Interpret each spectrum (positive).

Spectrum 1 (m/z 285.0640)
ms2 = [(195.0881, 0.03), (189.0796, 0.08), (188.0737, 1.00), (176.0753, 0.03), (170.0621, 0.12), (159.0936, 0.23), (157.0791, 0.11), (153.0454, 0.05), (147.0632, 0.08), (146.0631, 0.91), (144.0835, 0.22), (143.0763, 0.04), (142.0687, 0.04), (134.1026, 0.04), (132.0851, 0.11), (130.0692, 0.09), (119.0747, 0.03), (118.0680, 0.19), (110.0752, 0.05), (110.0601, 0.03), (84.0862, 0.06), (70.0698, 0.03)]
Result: Tentative composition C11H14N2O5P+. Much of the strong signal is not assigned to this ion. Elutes at 53 s.

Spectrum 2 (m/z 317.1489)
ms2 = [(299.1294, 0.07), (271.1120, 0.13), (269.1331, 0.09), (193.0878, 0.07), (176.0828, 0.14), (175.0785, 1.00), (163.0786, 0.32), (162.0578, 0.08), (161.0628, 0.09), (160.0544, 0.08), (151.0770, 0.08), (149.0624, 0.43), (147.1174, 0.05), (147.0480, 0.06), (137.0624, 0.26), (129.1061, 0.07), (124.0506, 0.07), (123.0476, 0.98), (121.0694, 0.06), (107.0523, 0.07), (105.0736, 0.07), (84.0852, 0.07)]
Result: Tentative composition C15H22N2NaO4+. Another ion of the same compound would help confirm this. Much of the strong signal is not assigned to this ion. Elutes at 190 s.

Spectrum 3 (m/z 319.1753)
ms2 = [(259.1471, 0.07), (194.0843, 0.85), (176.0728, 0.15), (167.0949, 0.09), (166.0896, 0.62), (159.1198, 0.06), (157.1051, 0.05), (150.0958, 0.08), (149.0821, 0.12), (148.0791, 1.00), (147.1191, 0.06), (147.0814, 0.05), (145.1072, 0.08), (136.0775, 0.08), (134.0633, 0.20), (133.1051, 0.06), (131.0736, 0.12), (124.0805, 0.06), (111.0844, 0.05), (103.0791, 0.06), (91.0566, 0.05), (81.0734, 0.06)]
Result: Tentative composition C11H23N6O5+. The call may need more than this one scan. Much of the strong signal is not assigned to this ion. Elutes at 245 s.

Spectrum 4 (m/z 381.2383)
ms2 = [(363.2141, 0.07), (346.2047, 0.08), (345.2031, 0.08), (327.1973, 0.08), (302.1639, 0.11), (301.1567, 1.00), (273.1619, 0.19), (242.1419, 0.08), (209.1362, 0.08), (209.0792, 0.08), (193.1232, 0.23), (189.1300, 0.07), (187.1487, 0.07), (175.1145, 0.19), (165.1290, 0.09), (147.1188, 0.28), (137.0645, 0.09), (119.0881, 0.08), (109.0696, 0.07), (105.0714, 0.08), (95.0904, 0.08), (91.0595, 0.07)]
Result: Fragments with one fitting formula: 147.1188 C11H15+, 105.0714 C8H9+. Formula: undetermined. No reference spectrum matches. Elutes at 254 s.

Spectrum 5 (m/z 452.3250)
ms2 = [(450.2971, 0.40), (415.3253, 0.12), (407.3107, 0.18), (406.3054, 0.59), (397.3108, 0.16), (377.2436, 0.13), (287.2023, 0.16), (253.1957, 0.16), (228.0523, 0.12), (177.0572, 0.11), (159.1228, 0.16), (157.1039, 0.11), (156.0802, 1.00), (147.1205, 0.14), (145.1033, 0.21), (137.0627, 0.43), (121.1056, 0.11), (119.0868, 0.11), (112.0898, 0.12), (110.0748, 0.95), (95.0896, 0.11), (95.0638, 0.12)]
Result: Fragments with one fitting formula: 119.0868 C9H11+. Formula: undetermined. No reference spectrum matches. Elutes at 273 s.

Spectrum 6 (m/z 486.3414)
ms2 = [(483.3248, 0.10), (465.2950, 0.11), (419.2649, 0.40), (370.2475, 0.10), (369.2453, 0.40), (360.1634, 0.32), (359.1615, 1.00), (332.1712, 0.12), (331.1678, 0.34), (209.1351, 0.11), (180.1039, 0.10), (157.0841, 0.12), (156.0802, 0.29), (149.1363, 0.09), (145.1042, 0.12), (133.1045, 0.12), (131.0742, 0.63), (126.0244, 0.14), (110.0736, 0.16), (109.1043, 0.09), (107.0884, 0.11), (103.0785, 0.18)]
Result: Formula: undetermined. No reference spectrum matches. Elutes at 277 s.

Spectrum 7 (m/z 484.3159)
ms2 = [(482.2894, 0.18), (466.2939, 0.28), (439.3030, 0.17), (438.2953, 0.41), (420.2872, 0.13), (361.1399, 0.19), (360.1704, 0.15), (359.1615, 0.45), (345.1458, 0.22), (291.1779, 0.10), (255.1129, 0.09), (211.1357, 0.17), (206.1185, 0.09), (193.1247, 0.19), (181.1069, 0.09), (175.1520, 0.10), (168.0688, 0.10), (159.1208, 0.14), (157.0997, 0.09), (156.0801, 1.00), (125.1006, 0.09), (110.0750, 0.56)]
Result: Tentative composition C23H42N5O6+. The call may need more than this one scan. Elutes at 254 s.

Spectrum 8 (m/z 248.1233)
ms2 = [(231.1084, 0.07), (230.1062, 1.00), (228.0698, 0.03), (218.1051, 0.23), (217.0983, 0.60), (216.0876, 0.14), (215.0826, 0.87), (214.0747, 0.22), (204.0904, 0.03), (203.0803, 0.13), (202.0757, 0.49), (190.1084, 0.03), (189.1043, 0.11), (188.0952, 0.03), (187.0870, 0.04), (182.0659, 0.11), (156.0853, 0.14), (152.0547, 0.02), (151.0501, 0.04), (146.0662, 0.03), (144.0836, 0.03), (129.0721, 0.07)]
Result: Reads as metal adduct ion. Elutes at 149 s.

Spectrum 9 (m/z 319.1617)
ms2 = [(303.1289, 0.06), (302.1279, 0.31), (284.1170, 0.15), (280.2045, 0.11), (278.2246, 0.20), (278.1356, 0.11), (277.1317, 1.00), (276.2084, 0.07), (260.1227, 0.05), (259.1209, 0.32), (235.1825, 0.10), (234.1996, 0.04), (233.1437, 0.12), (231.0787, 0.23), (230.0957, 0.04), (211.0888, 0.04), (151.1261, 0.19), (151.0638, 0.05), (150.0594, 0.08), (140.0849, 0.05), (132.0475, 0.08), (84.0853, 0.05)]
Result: Reads as metal adduct ion. Elutes at 168 s.

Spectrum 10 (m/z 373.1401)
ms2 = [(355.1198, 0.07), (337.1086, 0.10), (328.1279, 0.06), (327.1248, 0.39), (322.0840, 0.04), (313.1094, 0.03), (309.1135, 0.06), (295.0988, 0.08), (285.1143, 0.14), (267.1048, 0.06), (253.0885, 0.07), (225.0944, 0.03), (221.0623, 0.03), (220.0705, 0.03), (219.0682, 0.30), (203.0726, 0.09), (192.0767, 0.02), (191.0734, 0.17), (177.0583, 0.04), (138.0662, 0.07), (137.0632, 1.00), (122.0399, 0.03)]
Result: Probably not a sample metabolite as such: calcium adduct ion, CaC12H29O10+. Elutes at 242 s.

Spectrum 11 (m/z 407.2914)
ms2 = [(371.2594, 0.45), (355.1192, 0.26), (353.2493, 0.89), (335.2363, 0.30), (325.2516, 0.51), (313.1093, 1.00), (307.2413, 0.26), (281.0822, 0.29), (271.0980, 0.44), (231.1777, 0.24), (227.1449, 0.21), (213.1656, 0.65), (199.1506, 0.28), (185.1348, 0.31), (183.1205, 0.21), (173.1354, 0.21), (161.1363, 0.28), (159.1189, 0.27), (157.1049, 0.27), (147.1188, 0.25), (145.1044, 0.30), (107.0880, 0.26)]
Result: Fragments with one fitting formula: 159.1189 C12H15+, 147.1188 C11H15+. Formula: undetermined. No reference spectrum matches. Elutes at 284 s.

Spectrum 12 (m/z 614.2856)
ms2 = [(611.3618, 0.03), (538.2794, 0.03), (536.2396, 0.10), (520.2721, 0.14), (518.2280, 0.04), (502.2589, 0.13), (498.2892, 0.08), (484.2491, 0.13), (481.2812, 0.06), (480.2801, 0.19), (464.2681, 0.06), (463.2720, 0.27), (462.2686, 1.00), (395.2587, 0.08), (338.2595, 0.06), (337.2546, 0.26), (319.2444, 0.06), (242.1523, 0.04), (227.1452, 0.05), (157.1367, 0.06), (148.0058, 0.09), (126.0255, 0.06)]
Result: [M+NH4]+ of C26H45NO10S2; a weak lead is 3-Sulfocholyltaurine, CC(CCC(=O)NCCS(=O)(=O)O)C1CCC2C3C(O)CC4CC(OS(=O)(=O)O)CCC4(C)C3CC(O)C12C or something close to it. Likely class: Steroids and steroid derivatives. The selected precursor is its M+1 isotope peak. Elutes at 248 s.

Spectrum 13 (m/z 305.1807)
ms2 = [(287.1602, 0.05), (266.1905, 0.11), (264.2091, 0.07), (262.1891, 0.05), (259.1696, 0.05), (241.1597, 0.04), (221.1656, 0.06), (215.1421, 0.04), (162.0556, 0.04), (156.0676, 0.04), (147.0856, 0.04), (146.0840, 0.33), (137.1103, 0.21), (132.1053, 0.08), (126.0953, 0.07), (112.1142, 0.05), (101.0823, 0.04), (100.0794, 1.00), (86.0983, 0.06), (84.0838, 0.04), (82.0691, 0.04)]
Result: Fragments with one fitting formula: 112.1142 C7H14N+, 86.0983 C5H12N+. Formula: undetermined. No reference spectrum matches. Elutes at 130 s.

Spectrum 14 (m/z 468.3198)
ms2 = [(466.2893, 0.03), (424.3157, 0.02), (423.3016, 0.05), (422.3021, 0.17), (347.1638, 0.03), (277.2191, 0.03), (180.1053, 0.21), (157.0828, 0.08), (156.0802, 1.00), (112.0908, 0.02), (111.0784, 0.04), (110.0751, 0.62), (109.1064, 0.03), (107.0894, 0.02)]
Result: Tentative composition C28H42N3O3+. A better scan would help confirm this. Elutes at 258 s.
Peak formulas, by exact mass: 423.3016 C27H39N2O2+ loss of CH3NO
Structure candidates for C28H41N3O3 [M+H]+, most likely first: CCC=CCC=CCC=CCC=CCC=CCCCCCC(=O)NC(Cc1ncc[nH]1)C(=O)O (0.15); not listed (0.85)

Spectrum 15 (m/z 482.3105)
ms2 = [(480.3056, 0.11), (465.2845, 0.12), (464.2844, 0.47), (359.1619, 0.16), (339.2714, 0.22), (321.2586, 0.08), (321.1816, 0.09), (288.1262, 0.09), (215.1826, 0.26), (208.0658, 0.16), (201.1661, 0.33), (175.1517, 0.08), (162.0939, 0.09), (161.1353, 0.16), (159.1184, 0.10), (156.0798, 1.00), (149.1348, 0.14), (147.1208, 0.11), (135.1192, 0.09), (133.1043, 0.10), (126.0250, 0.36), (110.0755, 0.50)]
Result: Precursor loses NH3 to 465.2845. Fragments with one fitting formula: 159.1184 C12H15+, 149.1348 C11H17+. Formula: undetermined. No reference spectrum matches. Elutes at 276 s.

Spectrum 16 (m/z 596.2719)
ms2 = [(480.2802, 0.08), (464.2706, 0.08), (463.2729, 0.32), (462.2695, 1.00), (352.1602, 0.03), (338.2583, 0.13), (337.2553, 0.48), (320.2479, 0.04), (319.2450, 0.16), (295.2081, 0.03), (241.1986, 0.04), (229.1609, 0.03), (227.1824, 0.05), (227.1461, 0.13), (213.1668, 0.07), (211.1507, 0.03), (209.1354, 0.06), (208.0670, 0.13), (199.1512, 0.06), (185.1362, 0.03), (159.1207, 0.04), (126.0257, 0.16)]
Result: Ranked ion formulas (unconfirmed): C33H42NO7S+, score 0.08. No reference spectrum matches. Elutes at 246 s.

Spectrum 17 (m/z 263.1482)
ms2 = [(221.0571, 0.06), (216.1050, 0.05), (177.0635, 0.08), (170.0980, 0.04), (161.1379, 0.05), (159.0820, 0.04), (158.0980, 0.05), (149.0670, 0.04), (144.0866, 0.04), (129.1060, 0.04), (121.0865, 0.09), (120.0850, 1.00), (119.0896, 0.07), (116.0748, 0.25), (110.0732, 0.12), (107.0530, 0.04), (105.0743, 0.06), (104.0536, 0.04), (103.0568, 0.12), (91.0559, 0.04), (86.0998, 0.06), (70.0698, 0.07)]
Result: Tentative composition C12H23O6+. The call may need more than this one scan. Much of the strong signal is not assigned to this ion. Elutes at 176 s.

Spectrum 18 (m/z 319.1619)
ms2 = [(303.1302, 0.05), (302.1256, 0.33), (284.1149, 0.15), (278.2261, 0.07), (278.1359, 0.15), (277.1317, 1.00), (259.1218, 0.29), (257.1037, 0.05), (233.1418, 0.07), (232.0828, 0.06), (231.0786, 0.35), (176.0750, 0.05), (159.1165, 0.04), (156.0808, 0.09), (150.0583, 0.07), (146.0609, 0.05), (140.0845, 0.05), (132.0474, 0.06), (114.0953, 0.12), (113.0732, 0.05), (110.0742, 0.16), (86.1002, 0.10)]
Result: Reads as metal adduct ion. Elutes at 173 s.

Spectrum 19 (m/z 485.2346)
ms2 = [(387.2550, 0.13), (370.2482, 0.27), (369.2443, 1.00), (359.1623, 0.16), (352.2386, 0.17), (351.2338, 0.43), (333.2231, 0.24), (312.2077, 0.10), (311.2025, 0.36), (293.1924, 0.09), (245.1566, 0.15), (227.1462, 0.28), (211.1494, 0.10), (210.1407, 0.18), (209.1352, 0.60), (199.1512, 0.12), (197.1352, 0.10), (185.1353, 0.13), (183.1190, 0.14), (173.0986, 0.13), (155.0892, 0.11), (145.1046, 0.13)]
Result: Tentative composition C24H38O8P+. Elutes at 271 s.
Peak formulas, by exact mass: 173.0986 C12H13O+; 183.1190 C14H15+; 185.1353 C14H17+; 197.1352 C15H17+; 199.1512 C15H19+; 209.1352 C16H17+; 211.1494 C16H19+; 227.1462 C16H19O+; 245.1566 C16H21O2+; 293.1924 C21H25O+; 333.2231 C17H34O4P+; 359.1623 C17H28O6P+; 387.2550 C24H35O4+ loss of H3PO4

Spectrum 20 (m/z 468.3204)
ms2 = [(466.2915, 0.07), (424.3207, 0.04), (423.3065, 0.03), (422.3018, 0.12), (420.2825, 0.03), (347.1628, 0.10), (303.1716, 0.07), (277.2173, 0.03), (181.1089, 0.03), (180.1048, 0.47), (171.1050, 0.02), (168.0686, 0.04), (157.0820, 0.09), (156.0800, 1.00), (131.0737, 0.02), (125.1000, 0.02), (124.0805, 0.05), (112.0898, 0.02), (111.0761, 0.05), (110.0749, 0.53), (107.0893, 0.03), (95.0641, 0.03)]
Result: Tentative composition C28H42N3O3+. A better scan would help confirm this. Elutes at 260 s.

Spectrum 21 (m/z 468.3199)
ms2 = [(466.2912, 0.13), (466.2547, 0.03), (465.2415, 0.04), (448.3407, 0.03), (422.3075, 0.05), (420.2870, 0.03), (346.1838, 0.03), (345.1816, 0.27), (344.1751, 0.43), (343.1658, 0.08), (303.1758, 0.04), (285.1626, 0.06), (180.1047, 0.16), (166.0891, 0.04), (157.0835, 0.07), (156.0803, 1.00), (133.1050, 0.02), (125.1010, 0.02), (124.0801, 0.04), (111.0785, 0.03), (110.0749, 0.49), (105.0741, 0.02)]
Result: Tentative composition C28H42N3O3+. A better scan would help confirm this. Much of the strong signal is not assigned to this ion. Elutes at 251 s.

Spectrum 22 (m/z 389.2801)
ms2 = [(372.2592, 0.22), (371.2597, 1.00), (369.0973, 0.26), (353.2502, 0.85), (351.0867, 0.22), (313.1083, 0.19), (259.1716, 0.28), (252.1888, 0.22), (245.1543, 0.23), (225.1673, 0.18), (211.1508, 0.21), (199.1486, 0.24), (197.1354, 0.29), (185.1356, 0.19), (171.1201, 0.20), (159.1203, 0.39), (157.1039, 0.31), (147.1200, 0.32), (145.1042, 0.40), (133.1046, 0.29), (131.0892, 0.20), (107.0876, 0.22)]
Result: Fragments with one fitting formula: 107.0876 C8H11+. Formula: undetermined. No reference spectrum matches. Elutes at 283 s.

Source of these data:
Source: Mus musculus
Acquired on: impact
Preparation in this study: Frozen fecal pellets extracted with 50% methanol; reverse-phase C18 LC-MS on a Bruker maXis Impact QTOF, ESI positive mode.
Treatment: Trypanosoma cruzi infection (CL+Luc)
Latitude and longitude as deposited: 32.84 N, 117.26 W
Health: Chagas disease (infected)
Material: feces
Time: day 35 post-infection
Extract: 50% methanol
Method: LC-MS C18 positive ESI, maXis Impact
Infection phase: post
